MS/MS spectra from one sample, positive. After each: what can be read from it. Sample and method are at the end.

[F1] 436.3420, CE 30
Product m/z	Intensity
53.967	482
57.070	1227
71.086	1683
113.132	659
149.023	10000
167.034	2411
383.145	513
Likely formula C26H42O4 ([M+NH4]+, ion C26H46NO4+). Retention 25.4 min.
Peaks:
57.070: C4H9+
71.086: C5H11+
113.132: C8H17+
149.023: C8H5O3+
167.034: C8H7O4+
Structure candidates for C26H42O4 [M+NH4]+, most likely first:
Dinonyl phthalate, CCCCCCCCCOC(=O)c1ccccc1C(=O)OCCCCCCCCC: 0.11
Octyl decyl phthalate, CCCCCCCCCCOC(=O)c1ccccc1C(=O)OCCCCCCCC: 0.05
1-O-heptyl 2-O-undecyl benzene-1,2-dicarboxylate, CCCCCCCCCCCOC(=O)c1ccccc1C(=O)OCCCCCCC: 0.04
bis(2-ethylheptyl) benzene-1,2-dicarboxylate, CCCCCC(CC)COC(=O)c1ccccc1C(=O)OCC(CC)CCCCC: 0.03
something else: 0.77

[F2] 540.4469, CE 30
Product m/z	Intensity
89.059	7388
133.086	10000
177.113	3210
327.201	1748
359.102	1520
[M+NH4]+ of C28H58O8; a weak lead is CCCCCCCCCCCCCCOCCOCCOCCOCCOCCOCCOCCO or something close to it. Retention 25.4 min.
Peaks:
327.201: C14H31O8+
Structure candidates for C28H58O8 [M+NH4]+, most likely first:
CCCCCCCCCCCCCCOCCOCCOCCOCCOCCOCCOCCO: 0.59
something else: 0.41

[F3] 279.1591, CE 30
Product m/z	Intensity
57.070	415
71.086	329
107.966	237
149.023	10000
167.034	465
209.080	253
Tentatively MEHP, CCCCC(CC)COC(=O)c1ccccc1C(=O)O (C16H22O4, [M+H]+). Retention 25.4 min.
Peaks:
57.070: C4H9+
149.023: C8H5O3+
167.034: C8H7O4+
Structure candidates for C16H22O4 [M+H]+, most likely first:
MEHP, CCCCC(CC)COC(=O)c1ccccc1C(=O)O: 0.66
Octyl hydrogen phthalate, CCCCCCCCOC(=O)c1ccccc1C(=O)O: 0.04
something else: 0.30

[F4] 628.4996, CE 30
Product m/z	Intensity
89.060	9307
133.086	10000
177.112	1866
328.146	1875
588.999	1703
Likely formula C32H66O10 ([M+NH4]+, ion C32H70NO10+). Retention 25.3 min.
Peaks:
89.060: C4H9O2+
133.086: C6H13O3+
177.112: C8H17O4+
Structure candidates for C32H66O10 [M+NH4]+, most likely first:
CCCCCCCCCCCCCCOCCOCCOCCOCCOCCOCCOCCOCCOCCO: 0.26
CCCCCCCCOCCOCCOCCOCCOCCOCCOCCOCCOCCOCCCCCC: 0.05
CCCCCCCOCCOCCOCCOCCOCCOCCOCCOCCOCCOCCCCCCC: 0.03
something else: 0.66

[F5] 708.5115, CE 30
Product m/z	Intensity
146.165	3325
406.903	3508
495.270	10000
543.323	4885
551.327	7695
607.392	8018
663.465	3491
Best ion formula, uncertain: C49H67NNaO+. This scan alone may not settle the call. Retention 25.4 min.

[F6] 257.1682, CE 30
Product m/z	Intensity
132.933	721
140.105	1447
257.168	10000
Best ion formula, uncertain: C13H25N2OS+. This scan alone may not settle the call. Retention 25.3 min.

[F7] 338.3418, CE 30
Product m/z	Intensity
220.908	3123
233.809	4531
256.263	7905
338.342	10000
Best ion formula, uncertain: C22H44NO+. Retention 25.4 min.
Peaks:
256.263: C16H34NO+ loss of C6H10
338.342: C22H44NO+ precursor

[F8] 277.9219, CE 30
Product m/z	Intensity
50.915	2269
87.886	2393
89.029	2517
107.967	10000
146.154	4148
Likely inorganic or metal-containing ion. The spectrum may be mixed. Retention 25.4 min.

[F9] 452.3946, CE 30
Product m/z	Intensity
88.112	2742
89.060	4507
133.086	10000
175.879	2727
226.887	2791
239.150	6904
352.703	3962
Best ion formula, uncertain: C24H54NO6+. Retention 25.3 min.

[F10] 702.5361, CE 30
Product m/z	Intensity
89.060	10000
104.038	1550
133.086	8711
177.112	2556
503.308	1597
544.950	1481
Best ion formula, uncertain: C35H76NO12+. Retention 25.4 min.
Peaks:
89.060: C4H9O2+
133.086: C6H13O3+
177.112: C8H17O4+
Structure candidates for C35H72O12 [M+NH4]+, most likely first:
CCCCCCCCCCCCCOCCOCCOCCOCCOCCOCCOCCOCCOCCOCCOCCO: 0.41
something else: 0.59

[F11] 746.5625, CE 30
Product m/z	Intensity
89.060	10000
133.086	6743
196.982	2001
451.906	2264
Likely formula C37H76O13 ([M+NH4]+, ion C37H80NO13+). Retention 25.4 min.
Peaks:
89.060: C4H9O2+
133.086: C6H13O3+
Structure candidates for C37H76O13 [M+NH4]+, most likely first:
CCCCCCCCCCCCCOCCOCCOCCOCCOCCOCCOCCOCCOCCOCCOCCOCCO: 0.18
something else: 0.82

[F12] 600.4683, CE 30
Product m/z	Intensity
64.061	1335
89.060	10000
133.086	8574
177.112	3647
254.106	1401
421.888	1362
[M+NH4]+ of C30H62O10; probably Polidocanol, CCCCCCCCCCCCOCCOCCOCCOCCOCCOCCOCCOCCOCCO or a near isomer. Retention 25.3 min.
Peaks:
89.060: C4H9O2+
133.086: C6H13O3+
177.112: C8H17O4+
Structure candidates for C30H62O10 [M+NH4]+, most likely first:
Polidocanol, CCCCCCCCCCCCOCCOCCOCCOCCOCCOCCOCCOCCOCCO: 0.86
something else: 0.14

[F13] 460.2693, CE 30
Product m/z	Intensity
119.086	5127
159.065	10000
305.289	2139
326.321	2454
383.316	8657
Best ion formula, uncertain: C26H38NO6+. The spectrum may be mixed. Retention 25.4 min.
Peaks:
119.086: C9H11+
159.065: C7H11O4+

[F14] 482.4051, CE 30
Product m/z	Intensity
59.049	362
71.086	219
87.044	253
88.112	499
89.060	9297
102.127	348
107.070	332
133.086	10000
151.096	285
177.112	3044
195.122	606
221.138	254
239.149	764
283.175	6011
Likely formula C25H52O7 ([M+NH4]+, ion C25H56NO7+). Retention 25.3 min.
Peaks:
195.122: C8H19O5+
239.149: C10H23O6+
283.175: C12H27O7+
Structure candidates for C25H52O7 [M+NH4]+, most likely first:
CCCCCCCCCCCCCOCCOCCOCCOCCOCCOCCO: 0.27
CCCCCCCCCCCC(C)OCCOCCOCCOCCOCCOCCO (in silico): 0.08
something else: 0.65

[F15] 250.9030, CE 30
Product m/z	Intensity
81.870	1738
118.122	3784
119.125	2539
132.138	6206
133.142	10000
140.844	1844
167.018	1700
No confident formula. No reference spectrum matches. The spectrum may be mixed. Retention 25.4 min.

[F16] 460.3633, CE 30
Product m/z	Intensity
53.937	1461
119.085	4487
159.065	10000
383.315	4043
Best ion formula, uncertain: C25H50NO6+. Retention 25.4 min.
Peaks:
119.085: C9H11+
159.065: C7H11O4+
383.315: C23H43O4+ loss of C2H7NO2

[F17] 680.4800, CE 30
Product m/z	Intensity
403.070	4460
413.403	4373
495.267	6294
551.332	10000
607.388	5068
Best ion formula, uncertain: C42H67NO4P+. Retention 25.4 min.

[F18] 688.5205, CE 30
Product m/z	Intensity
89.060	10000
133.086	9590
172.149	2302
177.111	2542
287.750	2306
[M+NH4]+ of C34H70O12; a weak lead is CCCCCCCCCCCCOCCOCCOCCOCCOCCOCCOCCOCCOCCOCCOCCO or something close to it. Class: Organooxygen compounds. Retention 25.4 min.
Peaks:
89.060: C4H9O2+
133.086: C6H13O3+
177.111: C8H17O4+
Structure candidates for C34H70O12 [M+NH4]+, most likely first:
CCCCCCCCCCCCOCCOCCOCCOCCOCCOCCOCCOCCOCCOCCOCCO: 0.68
something else: 0.32

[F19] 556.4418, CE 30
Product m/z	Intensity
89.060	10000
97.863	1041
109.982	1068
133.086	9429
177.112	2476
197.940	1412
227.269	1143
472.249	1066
[M+NH4]+ of C28H58O9; a weak lead is Octaethylene glycol monododecyl ether, CCCCCCCCCCCCOCCOCCOCCOCCOCCOCCOCCOCCO or something close to it. Retention 25.4 min.
Peaks:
89.060: C4H9O2+
133.086: C6H13O3+
177.112: C8H17O4+
Structure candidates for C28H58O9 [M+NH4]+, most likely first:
Octaethylene glycol monododecyl ether, CCCCCCCCCCCCOCCOCCOCCOCCOCCOCCOCCOCCO: 0.44
something else: 0.56

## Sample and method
Sample origin: Caenorhabditis elegans
Mass spectrometer: Thermo Orbitrap ID-X Tribrid
Genotype: osm-8(dr170) mutant
Material: whole worms (day 1 adults)
Time: day 1 adult
Medium: NGM plates with OP50, 51 mM NaCl
Method: positive mode lipidomics, C18
Sample metadata: sample source: C.Elegans tissue
Project: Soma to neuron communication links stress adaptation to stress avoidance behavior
